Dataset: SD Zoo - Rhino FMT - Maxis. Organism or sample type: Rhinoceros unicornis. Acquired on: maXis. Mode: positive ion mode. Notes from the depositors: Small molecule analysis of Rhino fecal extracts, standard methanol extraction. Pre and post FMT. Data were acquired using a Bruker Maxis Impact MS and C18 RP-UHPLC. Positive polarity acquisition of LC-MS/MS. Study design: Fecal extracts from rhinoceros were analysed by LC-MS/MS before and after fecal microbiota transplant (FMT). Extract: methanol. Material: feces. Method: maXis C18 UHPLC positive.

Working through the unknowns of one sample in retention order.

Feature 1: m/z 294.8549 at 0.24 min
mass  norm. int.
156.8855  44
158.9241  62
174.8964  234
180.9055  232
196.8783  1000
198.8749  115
Likely inorganic or metal-containing ion. (p = 0.80)

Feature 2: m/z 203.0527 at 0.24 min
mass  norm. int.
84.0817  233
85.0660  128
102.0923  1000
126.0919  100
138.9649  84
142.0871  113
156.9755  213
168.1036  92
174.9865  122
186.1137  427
Likely inorganic or metal-containing ion. A better scan would help confirm this. (p = 0.78)

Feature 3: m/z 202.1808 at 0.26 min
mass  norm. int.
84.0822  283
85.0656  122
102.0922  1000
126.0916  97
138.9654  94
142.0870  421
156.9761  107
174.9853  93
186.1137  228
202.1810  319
[M+H]+ of C11H23NO2; best candidate, uncertain: 4-Hydroxy-1-(2-hydroxyethyl)-2,2,6,6-tetramethylpiperidine, CC1(C)CC(O)CC(C)(C)N1CCO. (p = 0.51).
Assigned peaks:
- 84.0822 = C5H10N+
- 85.0656 = C5H9O+
- 102.0922 = C5H12NO+
- 202.1810 = C11H24NO2+ (precursor)
Possible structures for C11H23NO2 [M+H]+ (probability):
- 4-Hydroxy-1-(2-hydroxyethyl)-2,2,6,6-tetramethylpiperidine, CC1(C)CC(O)CC(C)(C)N1CCO 0.51
- 1-(2-hydroxyethyl)-2,2,5,5-tetramethylpiperidin-4-ol, CC1(C)CN(CCO)C(C)(C)CC1O 0.03
- none of these 0.46

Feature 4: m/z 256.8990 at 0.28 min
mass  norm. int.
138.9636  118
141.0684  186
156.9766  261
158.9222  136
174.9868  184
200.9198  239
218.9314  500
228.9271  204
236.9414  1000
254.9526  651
Losses from the precursor: H3PO4 to 158.9222.

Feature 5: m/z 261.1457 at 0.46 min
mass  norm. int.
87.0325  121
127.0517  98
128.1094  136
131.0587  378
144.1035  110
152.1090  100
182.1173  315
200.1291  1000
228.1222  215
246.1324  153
Best ion formula, uncertain: C11H21N2O5+. (p = 0.86).
Assigned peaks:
- 127.0517 = C5H7N2O2+
- 128.1094 = C7H14NO+
- 144.1035 = C7H14NO2+
- 152.1090 = C9H14NO+
- 182.1173 = C10H16NO2+
- 200.1291 = C10H18NO3+

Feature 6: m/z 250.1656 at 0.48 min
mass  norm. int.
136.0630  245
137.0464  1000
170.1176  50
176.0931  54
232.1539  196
Best ion formula, uncertain: C11H24NO5+. A better scan would help confirm this. (p = 0.66).
Assigned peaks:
- 136.0630 = C4H10NO4+
- 137.0464 = C4H9O5+
- 170.1176 = C9H16NO2+
- 176.0931 = C7H14NO4+
- 232.1539 = C11H22NO4+
Possible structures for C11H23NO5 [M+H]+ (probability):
- 1-butyl-2,6-bis(hydroxymethyl)piperidine-3,4,5-triol, CCCCN1C(CO)C(O)C(O)C(O)C1CO 0.20
- none of these 0.80

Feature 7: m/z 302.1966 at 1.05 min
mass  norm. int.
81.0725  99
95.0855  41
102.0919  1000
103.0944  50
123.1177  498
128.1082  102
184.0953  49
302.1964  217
[M+H]+ of C15H27NO5; best candidate, uncertain: CC1(C)CC(OC(=O)CCC(=O)O)CC(C)(C)N1CCO. (p = 0.65).
Assigned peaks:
- 95.0855 = C7H11+
- 102.0919 = C5H12NO+
- 123.1177 = C9H15+
- 128.1082 = C7H14NO+
- 302.1964 = C15H28NO5+ (precursor)
Possible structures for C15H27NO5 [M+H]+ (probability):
- CC1(C)CC(OC(=O)CCC(=O)O)CC(C)(C)N1CCO 0.65
- CC1(C)CC(O)CC(C)(C)N1CCOC(=O)CCC(=O)O 0.05
- CCON1C(C)(C)CC(OC(=O)CCC(=O)O)CC1(C)C 0.04
- CC(O)N1C(C)(C)CC(OC(=O)CCC(=O)O)CC1(C)C 0.03
- none of these 0.23

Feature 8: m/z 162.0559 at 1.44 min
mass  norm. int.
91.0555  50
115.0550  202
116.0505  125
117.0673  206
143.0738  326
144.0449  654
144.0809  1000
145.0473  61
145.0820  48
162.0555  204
Likely formula C9H7NO2 ([M+H]+, ion C9H8NO2+). Some main peaks are unassigned, so the spectrum may be mixed.

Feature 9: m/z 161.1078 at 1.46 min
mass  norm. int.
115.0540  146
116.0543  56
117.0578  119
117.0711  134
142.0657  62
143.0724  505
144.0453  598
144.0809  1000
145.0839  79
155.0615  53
Likely Tryptamine, NCCc1c[nH]c2ccccc12 (C10H12N2, [M+H]+). (p = 0.80).
Assigned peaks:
- 115.0540 = C9H7+
- 117.0711 = C9H9+
- 144.0809 = C10H10N+
Possible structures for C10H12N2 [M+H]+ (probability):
- Tryptamine, NCCc1c[nH]c2ccccc12 0.80
- none of these 0.20

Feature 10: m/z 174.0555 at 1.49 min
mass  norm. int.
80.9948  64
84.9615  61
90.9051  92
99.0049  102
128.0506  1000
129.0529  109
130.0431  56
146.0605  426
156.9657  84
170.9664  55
The ion is C10H8NO2+. A better scan would help confirm this. (p = 0.96).
Assigned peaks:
- 128.0506 = C9H6N+
- 146.0605 = C9H8NO+
Possible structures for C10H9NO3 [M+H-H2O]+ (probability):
- (2-oxo-2,3-dihydro-1H-indol-3-yl)acetic acid, O=C(O)CC1C(O)=Nc2ccccc21 0.30
- none of these 0.70

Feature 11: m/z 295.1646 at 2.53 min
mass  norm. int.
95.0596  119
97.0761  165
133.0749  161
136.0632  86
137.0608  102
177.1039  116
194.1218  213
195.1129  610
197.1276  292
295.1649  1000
The ion is C15H23N2O4+. A better scan would help confirm this. (p = 0.94).
Assigned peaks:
- 95.0596 = C5H7N2+
- 97.0761 = C5H9N2+
- 137.0608 = C8H9O2+
- 177.1039 = C10H13N2O+
- 195.1129 = C10H15N2O2+
- 295.1649 = C15H23N2O4+ (precursor)

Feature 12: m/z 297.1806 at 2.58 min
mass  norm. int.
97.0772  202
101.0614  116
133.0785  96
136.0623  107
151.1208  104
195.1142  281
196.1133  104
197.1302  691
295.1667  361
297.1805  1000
Best ion formula, uncertain: C15H25N2O4+. (p = 0.80).
Assigned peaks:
- 97.0772 = C5H9N2+
- 101.0614 = C5H9O2+
- 133.0785 = C8H9N2+
- 136.0623 = C4H10NO4+
- 195.1142 = C10H15N2O2+
- 196.1133 = C14H14N+
- 197.1302 = C10H17N2O2+
- 297.1805 = C15H25N2O4+ (precursor)

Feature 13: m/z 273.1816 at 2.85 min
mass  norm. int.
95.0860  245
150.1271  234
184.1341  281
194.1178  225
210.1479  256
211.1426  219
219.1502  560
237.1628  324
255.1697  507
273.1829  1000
Likely formula C13H24N2O4 ([M+H]+, ion C13H25N2O4+). A better scan would help confirm this. (p = 0.78).
Assigned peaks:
- 95.0860 = C7H11+
- 150.1271 = C10H16N+
- 184.1341 = C10H18NO2+
- 194.1178 = C11H16NO2+
- 219.1502 = C13H19N2O+
- 237.1628 = C13H21N2O2+
- 255.1697 = C13H23N2O3+
- 273.1829 = C13H25N2O4+ (precursor)

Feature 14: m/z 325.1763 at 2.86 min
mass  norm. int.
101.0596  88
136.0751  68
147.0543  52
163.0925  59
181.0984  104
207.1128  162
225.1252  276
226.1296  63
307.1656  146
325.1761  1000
Losses from the precursor: H2O to 307.1656. Candidate ion formulas, none certain: C16H25N2O5+ (68% of fragment height). If right, neutral C16H24N2O5, [M+H]+. If C16H25N2O5+: fragment formulas: 307.1656 C16H23N2O4+, 225.1252 C11H17N2O3+, 207.1128 C11H15N2O2+, 181.0984 C9H13N2O2+, 136.0751 C8H10NO+, 101.0596 C5H9O2+.

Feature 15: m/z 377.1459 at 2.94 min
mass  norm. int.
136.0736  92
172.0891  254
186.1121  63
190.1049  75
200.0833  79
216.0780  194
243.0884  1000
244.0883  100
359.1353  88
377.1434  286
Likely Riboflavin, Cc1cc2nc3c(=O)[nH]c(=O)nc-3n(CC(O)C(O)C(O)CO)c2cc1C (C17H20N4O6, [M+H]+). (p = 0.89).
Assigned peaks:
- 136.0736 = C3H10N3O3+
- 172.0891 = C10H10N3+
- 200.0833 = C11H10N3O+
- 216.0780 = C11H10N3O2+
- 244.0883 = C16H10N3+
- 359.1353 = C17H19N4O5+
Possible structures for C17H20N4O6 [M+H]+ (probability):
- Riboflavin, Cc1cc2nc3c(=O)[nH]c(=O)nc-3n(CC(O)C(O)C(O)CO)c2cc1C 0.89
- none of these 0.11

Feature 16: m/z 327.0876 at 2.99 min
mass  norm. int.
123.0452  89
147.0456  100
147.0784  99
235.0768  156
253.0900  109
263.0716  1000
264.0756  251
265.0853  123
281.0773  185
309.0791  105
Best ion formula, uncertain: C18H15O6+. (p = 0.86).
Assigned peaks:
- 147.0456 = C9H7O2+
- 235.0768 = C16H11O2+
- 253.0900 = C16H13O3+
- 263.0716 = C17H11O3+
- 265.0853 = C17H13O3+
- 309.0791 = C18H13O5+

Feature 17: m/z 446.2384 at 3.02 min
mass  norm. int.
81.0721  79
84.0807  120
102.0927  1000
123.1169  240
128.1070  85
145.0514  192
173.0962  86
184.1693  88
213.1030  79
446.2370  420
Best ion formula, uncertain: C21H36NO9+. (p = 0.52).
Assigned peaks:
- 81.0721 = C6H9+
- 84.0807 = C5H10N+
- 102.0927 = C5H12NO+
- 123.1169 = C9H15+
- 128.1070 = C7H14NO+
- 145.0514 = C6H9O4+
- 173.0962 = C12H13O+
- 184.1693 = C11H22NO+
- 446.2370 = C21H36NO9+ (precursor)
Possible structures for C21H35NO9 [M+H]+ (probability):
- CC1(C)CC(OC(=O)CCC(=O)OCCOC(=O)CCC(=O)O)CC(C)(C)N1CCO (in silico) 0.21
- none of these 0.79

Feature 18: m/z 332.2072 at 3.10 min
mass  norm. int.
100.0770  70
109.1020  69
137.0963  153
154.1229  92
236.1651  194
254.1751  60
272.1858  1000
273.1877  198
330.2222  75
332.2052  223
Likely formula C16H29NO6 ([M+H]+, ion C16H30NO6+). (p = 0.75).
Assigned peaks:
- 100.0770 = C5H10NO+
- 109.1020 = C8H13+
- 137.0963 = C9H13O+
- 154.1229 = C9H16NO+
- 236.1651 = C14H22NO2+
- 254.1751 = C14H24NO3+
- 272.1858 = C14H26NO4+
- 332.2052 = C16H30NO6+ (precursor)

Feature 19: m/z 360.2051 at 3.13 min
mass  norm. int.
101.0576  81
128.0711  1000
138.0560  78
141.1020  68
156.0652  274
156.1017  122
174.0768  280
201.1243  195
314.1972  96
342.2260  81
Likely formula C17H29NO7 ([M+H]+, ion C17H30NO7+). (p = 0.85).
Assigned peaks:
- 128.0711 = C6H10NO2+
- 138.0560 = C7H8NO2+
- 156.0652 = C7H10NO3+
- 156.1017 = C8H14NO2+
- 174.0768 = C7H12NO4+
- 314.1972 = C16H28NO5+

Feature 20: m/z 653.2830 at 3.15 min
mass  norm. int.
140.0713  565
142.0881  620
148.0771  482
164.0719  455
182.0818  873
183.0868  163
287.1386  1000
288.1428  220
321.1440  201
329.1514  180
Best ion formula, uncertain: C33H41N4O10+. (p = 0.52).
Assigned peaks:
- 140.0713 = C7H10NO2+
- 142.0881 = C7H12NO2+
- 148.0771 = C9H10NO+
- 164.0719 = C9H10NO2+
- 182.0818 = C9H12NO3+
- 329.1514 = C18H21N2O4+

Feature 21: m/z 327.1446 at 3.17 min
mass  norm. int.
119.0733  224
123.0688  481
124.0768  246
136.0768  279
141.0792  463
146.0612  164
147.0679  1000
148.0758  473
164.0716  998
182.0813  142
Not annotated.

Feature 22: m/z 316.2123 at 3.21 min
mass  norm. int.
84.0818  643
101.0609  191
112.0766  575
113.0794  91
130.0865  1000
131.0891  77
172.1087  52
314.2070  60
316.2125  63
Likely formula C16H29NO5 ([M+H]+, ion C16H30NO5+). (p = 0.70).
Assigned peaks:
- 84.0818 = C5H10N+
- 101.0609 = C5H9O2+
- 112.0766 = C6H10NO+
- 130.0865 = C6H12NO2+
- 316.2125 = C16H30NO5+ (precursor)

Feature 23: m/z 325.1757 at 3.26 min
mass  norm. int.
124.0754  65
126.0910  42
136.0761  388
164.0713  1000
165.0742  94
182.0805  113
Best ion formula, uncertain: C16H25N2O5+. A better scan would help confirm this. (p = 0.86).
Assigned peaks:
- 124.0754 = C7H10NO+
- 126.0910 = C7H12NO+
- 136.0761 = C8H10NO+
- 164.0713 = C9H10NO2+
- 182.0805 = C9H12NO3+

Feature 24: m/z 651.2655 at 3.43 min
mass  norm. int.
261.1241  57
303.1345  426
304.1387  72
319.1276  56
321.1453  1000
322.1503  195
Best ion formula, uncertain: C33H39N4O10+. (p = 0.64).
Assigned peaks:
- 261.1241 = C14H17N2O3+

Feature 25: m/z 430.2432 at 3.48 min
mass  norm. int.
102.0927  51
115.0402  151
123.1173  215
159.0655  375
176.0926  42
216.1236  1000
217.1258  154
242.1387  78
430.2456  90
Likely COC(=O)CCC(=O)OCCN1C(C)(C)CC(OC(=O)CCC(=O)OC)CC1(C)C (C21H35NO8, [M+H]+). (p = 0.78).
Assigned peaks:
- 102.0927 = C5H12NO+
- 115.0402 = C5H7O3+ (*C(=O)CCC(=O)OC)
- 123.1173 = C9H15+
- 159.0655 = C7H11O4+ (*CCOC(=O)CCC(=O)OC)
- 176.0926 = C7H14NO4+
- 216.1236 = C10H18NO4+
- 242.1387 = C12H20NO4+
- 430.2456 = C21H36NO8+ (precursor)
Possible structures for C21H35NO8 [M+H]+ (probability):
- COC(=O)CCC(=O)OCCN1C(C)(C)CC(OC(=O)CCC(=O)OC)CC1(C)C 0.78
- none of these 0.22

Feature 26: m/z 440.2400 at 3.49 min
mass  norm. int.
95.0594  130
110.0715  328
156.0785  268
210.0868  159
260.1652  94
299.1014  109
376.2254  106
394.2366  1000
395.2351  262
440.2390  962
Likely formula C21H33N3O7 ([M+H]+, ion C21H34N3O7+). (p = 0.79).
Assigned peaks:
- 95.0594 = C5H7N2+
- 110.0715 = C5H8N3+
- 156.0785 = C6H10N3O2+
- 260.1652 = C16H22NO2+
- 376.2254 = C20H30N3O4+
- 394.2366 = C20H32N3O5+
- 440.2390 = C21H34N3O7+ (precursor)

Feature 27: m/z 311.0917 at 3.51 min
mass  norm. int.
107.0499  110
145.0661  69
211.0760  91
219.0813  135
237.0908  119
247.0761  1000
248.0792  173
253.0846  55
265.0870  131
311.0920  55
Likely formula C18H14O5 ([M+H]+, ion C18H15O5+). (p = 0.88).
Assigned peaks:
- 107.0499 = C7H7O+
- 145.0661 = C10H9O+
- 211.0760 = C14H11O2+
- 219.0813 = C16H11O+
- 237.0908 = C16H13O2+
- 247.0761 = C17H11O2+
- 265.0870 = C17H13O3+
- 311.0920 = C18H15O5+ (precursor)

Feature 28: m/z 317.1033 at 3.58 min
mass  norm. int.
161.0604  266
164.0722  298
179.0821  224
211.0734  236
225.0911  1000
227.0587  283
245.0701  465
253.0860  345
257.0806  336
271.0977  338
Likely formula C17H16O6 ([M+H]+, ion C17H17O6+). (p = 0.89).
Assigned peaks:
- 161.0604 = C10H9O2+
- 225.0911 = C15H13O2+
- 227.0587 = C10H11O6+
- 253.0860 = C16H13O3+
- 257.0806 = C15H13O4+
- 271.0977 = C16H15O4+
Possible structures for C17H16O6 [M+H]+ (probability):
- O=C(O)Cc1cc(Cc2ccc(O)c(CC(=O)O)c2)ccc1O 0.08
- O=C(O)CCc1ccc(O)c(-c2cc(CC(=O)O)ccc2O)c1 (in silico) 0.03
- none of these 0.89

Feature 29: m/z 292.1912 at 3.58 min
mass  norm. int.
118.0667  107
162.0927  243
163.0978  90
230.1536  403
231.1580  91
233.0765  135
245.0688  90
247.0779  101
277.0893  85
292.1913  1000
Best ion formula, uncertain: C17H26NO3+.

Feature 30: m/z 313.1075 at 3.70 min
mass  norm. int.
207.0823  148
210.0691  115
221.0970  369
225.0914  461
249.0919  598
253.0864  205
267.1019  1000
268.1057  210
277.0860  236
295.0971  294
Likely formula C18H16O5 ([M+H]+, ion C18H17O5+). (p = 0.90).
Assigned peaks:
- 207.0823 = C15H11O+
- 221.0970 = C16H13O+
- 225.0914 = C15H13O2+
- 249.0919 = C17H13O2+
- 253.0864 = C16H13O3+
- 267.1019 = C17H15O3+
- 277.0860 = C18H13O3+
- 295.0971 = C18H15O4+

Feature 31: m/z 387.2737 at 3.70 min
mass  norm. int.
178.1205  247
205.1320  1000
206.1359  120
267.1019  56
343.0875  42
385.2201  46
Best ion formula, uncertain: C20H36N4NaO2+. A better scan would help confirm this. (p = 0.76).
Assigned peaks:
- 178.1205 = C9H17NNaO+
- 205.1320 = C10H18N2NaO+

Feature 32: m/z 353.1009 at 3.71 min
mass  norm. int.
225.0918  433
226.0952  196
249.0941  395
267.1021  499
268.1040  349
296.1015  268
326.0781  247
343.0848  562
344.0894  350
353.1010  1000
Best ion formula, uncertain: C18H18NaO6+. A better scan would help confirm this. (p = 0.75).
Assigned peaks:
- 249.0941 = C17H13O2+
- 267.1021 = C15H16NaO3+
- 353.1010 = C18H18NaO6+ (precursor)

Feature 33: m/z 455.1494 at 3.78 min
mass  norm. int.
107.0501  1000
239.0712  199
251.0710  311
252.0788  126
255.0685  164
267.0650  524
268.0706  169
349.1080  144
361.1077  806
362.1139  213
Likely formula C28H22O6 ([M+H]+, ion C28H23O6+). (p = 0.98).
Assigned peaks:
- 107.0501 = C7H7O+
- 239.0712 = C15H11O3+
- 251.0710 = C16H11O3+
- 255.0685 = C15H11O4+
- 267.0650 = C16H11O4+
- 349.1080 = C21H17O5+
- 361.1077 = C22H17O5+
Possible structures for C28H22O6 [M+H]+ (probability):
- Ampelopsin F, Oc1ccc(C2c3c(O)cc(O)cc3C3c4c(O)cc(O)cc4C2C3c2ccc(O)cc2)cc1 0.12
- Oc1ccc(CC2=C(c3cc(O)cc(O)c3)C(c3ccc(O)cc3)c3c(O)cc(O)cc32)cc1 0.07
- Pallidol, Oc1ccc(C2c3c(O)cc(O)cc3C3C(c4ccc(O)cc4)c4c(O)cc(O)cc4C23)cc1 0.04
- Ampelopsin D, Oc1ccc(C=C2c3cc(O)cc(O)c3C(c3cc(O)cc(O)c3)C2c2ccc(O)cc2)cc1 0.03
- none of these 0.74

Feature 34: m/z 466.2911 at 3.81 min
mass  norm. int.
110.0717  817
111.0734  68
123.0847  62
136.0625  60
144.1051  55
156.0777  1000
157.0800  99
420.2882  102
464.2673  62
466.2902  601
Best ion formula, uncertain: C24H40N3O6+. (p = 0.62).
Assigned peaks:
- 110.0717 = C5H8N3+
- 136.0625 = C4H10NO4+
- 156.0777 = C6H10N3O2+
- 420.2882 = C23H38N3O4+
- 466.2902 = C24H40N3O6+ (precursor)
